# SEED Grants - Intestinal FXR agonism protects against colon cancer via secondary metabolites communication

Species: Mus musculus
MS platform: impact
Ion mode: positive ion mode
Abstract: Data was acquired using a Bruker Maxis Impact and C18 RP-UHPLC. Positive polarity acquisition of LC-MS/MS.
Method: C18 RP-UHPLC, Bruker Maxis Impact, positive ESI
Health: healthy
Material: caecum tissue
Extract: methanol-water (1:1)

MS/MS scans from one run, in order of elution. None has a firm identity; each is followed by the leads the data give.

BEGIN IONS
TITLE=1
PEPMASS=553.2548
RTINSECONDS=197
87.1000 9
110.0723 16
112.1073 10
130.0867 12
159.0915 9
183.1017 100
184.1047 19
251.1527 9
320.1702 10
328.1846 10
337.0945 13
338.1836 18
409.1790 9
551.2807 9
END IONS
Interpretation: By mass alone: 159.0915 C10H11N2+, 130.0867 C6H12NO2+.

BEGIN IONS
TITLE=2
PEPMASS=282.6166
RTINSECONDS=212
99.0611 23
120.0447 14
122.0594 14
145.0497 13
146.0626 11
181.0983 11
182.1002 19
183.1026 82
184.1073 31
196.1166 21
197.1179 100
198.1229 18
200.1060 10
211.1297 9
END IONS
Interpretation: Unknown.

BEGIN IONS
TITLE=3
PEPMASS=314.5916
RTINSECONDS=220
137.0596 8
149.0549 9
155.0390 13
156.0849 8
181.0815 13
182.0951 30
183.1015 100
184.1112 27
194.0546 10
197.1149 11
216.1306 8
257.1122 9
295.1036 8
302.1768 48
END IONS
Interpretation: No confident match or formula.

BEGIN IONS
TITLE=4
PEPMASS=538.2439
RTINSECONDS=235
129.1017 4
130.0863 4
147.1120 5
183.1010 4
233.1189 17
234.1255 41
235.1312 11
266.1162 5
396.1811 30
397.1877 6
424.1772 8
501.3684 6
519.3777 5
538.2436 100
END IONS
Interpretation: By mass alone: 130.0863 C6H12NO2+, 129.1017 C6H13N2O+.

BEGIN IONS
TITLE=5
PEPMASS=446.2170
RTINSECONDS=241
182.0955 14 C13H12N+
183.1023 100 C10H15O3+
184.1065 20
END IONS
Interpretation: Tentative composition C24H32NO7+. Another ion of the same compound would help confirm this.

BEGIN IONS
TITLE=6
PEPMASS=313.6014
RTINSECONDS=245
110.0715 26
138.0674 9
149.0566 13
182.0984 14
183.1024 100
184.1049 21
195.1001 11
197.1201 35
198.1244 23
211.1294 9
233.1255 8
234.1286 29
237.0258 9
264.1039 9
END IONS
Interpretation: By mass alone: 110.0715 C5H8N3+.

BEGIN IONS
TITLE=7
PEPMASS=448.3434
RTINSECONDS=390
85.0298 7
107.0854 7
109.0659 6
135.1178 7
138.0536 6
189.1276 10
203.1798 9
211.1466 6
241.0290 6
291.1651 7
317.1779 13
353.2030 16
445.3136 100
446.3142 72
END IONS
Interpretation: Composition C27H46NO4+; not identified further. This scan alone may not settle the call. Much of the strong signal is not assigned to this ion.

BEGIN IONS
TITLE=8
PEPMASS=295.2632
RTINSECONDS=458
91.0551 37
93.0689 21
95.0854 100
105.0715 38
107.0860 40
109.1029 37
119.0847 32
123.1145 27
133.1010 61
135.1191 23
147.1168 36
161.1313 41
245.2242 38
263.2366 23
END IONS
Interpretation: Neutral losses: CH4O to 263.2366. By mass alone: 107.0860 C8H11+, 95.0854 C7H11+.

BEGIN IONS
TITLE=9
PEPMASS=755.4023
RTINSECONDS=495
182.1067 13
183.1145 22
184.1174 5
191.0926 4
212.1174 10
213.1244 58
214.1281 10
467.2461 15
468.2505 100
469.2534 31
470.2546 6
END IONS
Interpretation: Formula candidates: C46H56N2NaO6+ (94% of fragment height).
